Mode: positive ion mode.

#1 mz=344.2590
214.1592:1 C15H20N+
229.1830:4 C16H23N+•
230.1869:1
280.1914:2
344.2591:100 C22H34NO2+ precursor
Assignment: Tentative composition C22H34NO2+. Observed at 582 s.

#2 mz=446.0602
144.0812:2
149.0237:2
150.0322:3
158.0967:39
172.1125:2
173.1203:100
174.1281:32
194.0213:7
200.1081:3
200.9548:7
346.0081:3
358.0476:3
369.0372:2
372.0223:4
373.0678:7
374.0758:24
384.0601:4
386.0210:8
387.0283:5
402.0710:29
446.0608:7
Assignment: Neutral losses: CO2 to 402.0710. Fragments with one fitting formula: 174.1281 C12H16N+, 158.0967 C11H12N+. Tentative formulas, best first: C16H17ClN3O10+ (89% of fragment height); C21H21BrNO5+ (81% of fragment height). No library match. Observed at 752 s.

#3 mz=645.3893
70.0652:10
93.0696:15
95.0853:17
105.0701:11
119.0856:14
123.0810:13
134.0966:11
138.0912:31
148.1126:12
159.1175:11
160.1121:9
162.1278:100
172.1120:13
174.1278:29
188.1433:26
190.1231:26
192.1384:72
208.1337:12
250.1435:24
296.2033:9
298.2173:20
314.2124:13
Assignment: Fragments with one fitting formula: 174.1278 C12H16N+, 172.1120 C12H14N+, 162.1278 C11H16N+, 160.1121 C11H14N+, 148.1126 C10H14N+, 138.0912 C8H12NO+, 134.0966 C9H12N+, 123.0810 C8H11O+, 119.0856 C9H11+, 105.0701 C8H9+, 95.0853 C7H11+, 93.0696 C7H9+, 70.0652 C4H8N+. Formula: undetermined. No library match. Observed at 684 s.

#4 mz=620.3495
59.0491:11 C3H7O+
87.0439:2
89.0598:7 C4H9O2+
117.0548:100 C5H9O3+
133.0858:3
161.0811:4 C7H13O4+
166.1229:13 C10H16NO+
Assignment: [M+NH4]+ of C26H50O15; best candidate, uncertain: COC(=O)COCCOCCOCCOCCOCCOCCOCCOCCOCCOCCOCC(=O)OC. Class: Carboxylic acids and derivatives. Observed at 572 s.
Chance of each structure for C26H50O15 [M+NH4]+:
60% COC(=O)COCCOCCOCCOCCOCCOCCOCCOCCOCCOCCOCC(=O)OC
4% O=C(O)CCOCCOCCOCCOCCOCCOCCOCCOCCOCCOCCOCCC(=O)O
36% other

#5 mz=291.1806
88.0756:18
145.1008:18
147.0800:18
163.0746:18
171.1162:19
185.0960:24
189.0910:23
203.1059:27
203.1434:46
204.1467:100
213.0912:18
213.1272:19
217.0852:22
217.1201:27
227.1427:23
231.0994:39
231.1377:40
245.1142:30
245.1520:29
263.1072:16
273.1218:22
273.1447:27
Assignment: Ion formula C14H27O6+; adduct and structure open. Another ion of the same compound would help confirm this. Observed at 553 s.

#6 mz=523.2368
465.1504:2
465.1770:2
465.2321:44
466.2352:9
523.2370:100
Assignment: Tentative composition C21H40NaO13+. Observed at 452 s.
Chance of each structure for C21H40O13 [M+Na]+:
46% COC(=O)COCCOCCOCCOCCOCCOCCOCCOCCOCC(=O)O
54% other

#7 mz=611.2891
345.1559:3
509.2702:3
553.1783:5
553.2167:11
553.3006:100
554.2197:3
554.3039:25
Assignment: Ion formula C25H48NaO15+; adduct and structure open. Another ion of the same compound would help confirm this. Observed at 497 s.

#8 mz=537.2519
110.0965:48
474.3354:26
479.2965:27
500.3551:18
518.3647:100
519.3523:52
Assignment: Tentative composition C22H42NaO13+. Another ion of the same compound would help confirm this. Observed at 527 s.

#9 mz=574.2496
57.0334:4
59.0490:21 C3H7O+
75.0440:11 C3H7O2+
89.0603:5 C4H9O2+
117.0546:100 C5H9O3+
117.0916:10 C6H13O2+
133.0860:13 C6H13O3+
161.0816:6 C7H13O4+
170.1178:8 C9H16NO2+
486.3136:5
556.3691:14
Assignment: Tentative composition C26H40NO13+. Observed at 727 s.

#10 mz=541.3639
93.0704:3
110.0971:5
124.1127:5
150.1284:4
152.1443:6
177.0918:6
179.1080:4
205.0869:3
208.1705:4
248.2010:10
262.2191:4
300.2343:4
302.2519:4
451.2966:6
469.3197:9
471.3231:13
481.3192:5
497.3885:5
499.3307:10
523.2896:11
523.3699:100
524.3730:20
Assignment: Tentative composition C32H49N2O5+. A better scan would help confirm this. Observed at 672 s.

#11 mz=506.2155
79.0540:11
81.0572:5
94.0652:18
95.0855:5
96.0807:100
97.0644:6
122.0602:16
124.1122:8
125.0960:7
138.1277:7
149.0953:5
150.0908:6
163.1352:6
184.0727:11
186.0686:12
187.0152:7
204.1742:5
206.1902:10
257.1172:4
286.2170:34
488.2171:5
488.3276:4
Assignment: Fragments with one fitting formula: 138.1277 C9H16N+, 125.0960 C8H13O+, 124.1122 C8H14N+, 122.0602 C7H8NO+, 97.0644 C6H9O+, 96.0807 C6H10N+, 95.0855 C7H11+, 94.0652 C6H8N+, 79.0540 C6H7+. Tentative formulas, best first: C24H37KNO8+ (90% of fragment height). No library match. Observed at 641 s.

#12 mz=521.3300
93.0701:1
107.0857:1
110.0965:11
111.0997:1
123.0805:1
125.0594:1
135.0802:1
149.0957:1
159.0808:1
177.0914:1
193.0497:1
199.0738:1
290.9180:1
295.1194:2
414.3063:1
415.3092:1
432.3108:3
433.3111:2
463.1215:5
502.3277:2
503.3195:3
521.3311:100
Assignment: Tentative composition C24H50NaO10+. Another ion of the same compound would help confirm this. Observed at 656 s.

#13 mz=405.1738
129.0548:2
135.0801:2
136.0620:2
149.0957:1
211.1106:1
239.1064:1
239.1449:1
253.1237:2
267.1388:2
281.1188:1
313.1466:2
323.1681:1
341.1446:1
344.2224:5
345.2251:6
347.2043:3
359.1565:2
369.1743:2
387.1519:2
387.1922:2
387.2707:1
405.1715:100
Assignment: Tentative composition C16H30NaO10+. Another ion of the same compound would help confirm this. Observed at 456 s.

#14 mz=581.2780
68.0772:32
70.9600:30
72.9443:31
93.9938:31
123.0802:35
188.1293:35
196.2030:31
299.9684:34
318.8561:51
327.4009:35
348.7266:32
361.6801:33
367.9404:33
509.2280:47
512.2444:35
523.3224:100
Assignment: Tentative composition C24H46NaO14+. Another ion of the same compound would help confirm this. Observed at 539 s.

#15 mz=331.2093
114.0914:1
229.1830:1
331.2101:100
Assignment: Ion formula C15H32NaO6+; adduct and structure open. Another ion of the same compound would help confirm this. Observed at 506 s.

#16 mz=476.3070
73.0284:3
73.0646:2
87.0440:100 C4H7O2+
89.0596:17 C4H9O2+ (piece *CCOCCO)
95.0491:4 C6H7O+
113.0597:18 C6H9O2+
117.0910:2
131.0704:12 C6H11O3+
133.0860:9 C6H13O3+ (piece *CCOCCOCCO)
361.1464:2
Assignment: Likely decaethylene glycol, OCCOCCOCCOCCOCCOCCOCCOCCOCCOCCO (C20H42O11, [M+NH4]+). Observed at 439 s.
Chance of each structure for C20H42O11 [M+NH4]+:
72% decaethylene glycol, OCCOCCOCCOCCOCCOCCOCCOCCOCCOCCO
3% COC(COCCOCCOCCOCCOCCOCCOCCOCCO)OC
25% other

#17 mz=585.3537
96.0807:18 C6H10N+
119.0856:14 C9H11+
133.0650:31 C9H9O+
133.1013:15 C10H13+
136.1123:17 C9H14N+
142.0864:19 C7H12NO2+
150.0915:48 C9H12NO+
150.1280:26 C10H16N+
168.1017:15 C9H14NO2+
178.1227:76 C11H16NO+
196.1336:45 C11H18NO2+
232.1702:18 C15H22NO+
250.1807:24 C15H24NO2+
300.2326:53 C20H30NO+
318.2431:100 C20H32NO2+
450.3007:39 C29H40NO3+
467.3285:33
468.3102:17 C29H42NO4+
485.3379:69 C29H45N2O4+
535.3167:26 C32H43N2O5+ (CH6O2 lost)
553.3294:22
585.3535:42 C33H49N2O7+ precursor
Assignment: Likely formula C33H48N2O7 ([M+H]+, ion C33H49N2O7+). A better scan would help confirm this. Observed at 634 s.

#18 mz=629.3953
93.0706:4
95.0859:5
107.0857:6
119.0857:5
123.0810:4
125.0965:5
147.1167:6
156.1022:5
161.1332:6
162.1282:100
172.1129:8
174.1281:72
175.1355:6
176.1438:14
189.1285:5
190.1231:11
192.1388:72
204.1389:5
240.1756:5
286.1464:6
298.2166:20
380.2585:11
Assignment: Fragments with one fitting formula: 174.1281 C12H16N+, 162.1282 C11H16N+, 156.1022 C8H14NO2+, 147.1167 C11H15+, 119.0857 C9H11+, 107.0857 C8H11+, 95.0859 C7H11+. Formula: undetermined. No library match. Observed at 710 s.

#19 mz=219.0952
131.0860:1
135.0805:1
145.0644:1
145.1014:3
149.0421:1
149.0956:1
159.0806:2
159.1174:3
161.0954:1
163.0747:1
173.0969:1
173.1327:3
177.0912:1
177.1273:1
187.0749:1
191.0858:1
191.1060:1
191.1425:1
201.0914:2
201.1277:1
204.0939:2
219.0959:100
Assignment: Fragments with one fitting formula: 145.1014 C11H13+, 131.0860 C10H11+. Formula: undetermined. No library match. Observed at 677 s.

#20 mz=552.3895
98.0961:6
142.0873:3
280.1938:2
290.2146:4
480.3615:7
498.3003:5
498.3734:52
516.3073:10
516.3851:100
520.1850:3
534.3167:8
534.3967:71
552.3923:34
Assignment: Ion formula C31H54NO7+; adduct and structure open. A better scan would help confirm this. Observed at 675 s.

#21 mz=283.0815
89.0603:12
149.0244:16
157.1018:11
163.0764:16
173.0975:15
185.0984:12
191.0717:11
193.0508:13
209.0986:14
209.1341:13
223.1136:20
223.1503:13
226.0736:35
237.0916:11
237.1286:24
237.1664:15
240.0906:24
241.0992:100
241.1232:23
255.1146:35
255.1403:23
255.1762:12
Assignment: Ion formula C13H15O7+; adduct and structure open. A better scan would help confirm this. Observed at 540 s.

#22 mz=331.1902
131.0861:28 C10H11+
147.0808:26 C10H11O+
161.0964:32 C11H13O+
177.0917:29 C11H13O2+
201.0913:26 C13H13O2+
211.1125:32 C15H15O+
215.1076:29 C14H15O2+
215.1436:27 C15H19O+
225.1273:31 C16H17O+
239.1438:38 C17H19O+ (C3H8O3 lost)
243.1371:42
253.1227:41 C17H17O2+ (C3H10O2 lost)
257.1180:29 C16H17O3+ (C4H10O lost)
257.1551:40
267.1379:32 C18H19O2+ (C2H8O2 lost)
271.1319:44
271.1693:46 C18H23O2+ (C2H4O2 lost)
285.1492:56 C18H21O3+ (C2H6O lost)
285.1858:51 C19H25O2+ (CH2O2 lost)
295.1710:27
313.1466:50
313.1824:100
Assignment: Tentative composition C20H27O4+. Observed at 676 s.

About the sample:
Source given for the study: environmental samples
Acquired on: Q Exactive
Preparation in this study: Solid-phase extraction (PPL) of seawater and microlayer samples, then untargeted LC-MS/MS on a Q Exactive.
Setting: seaspray mesocosm
Extract: solid-phase extraction (PPL)
Material: total organic matter
Project: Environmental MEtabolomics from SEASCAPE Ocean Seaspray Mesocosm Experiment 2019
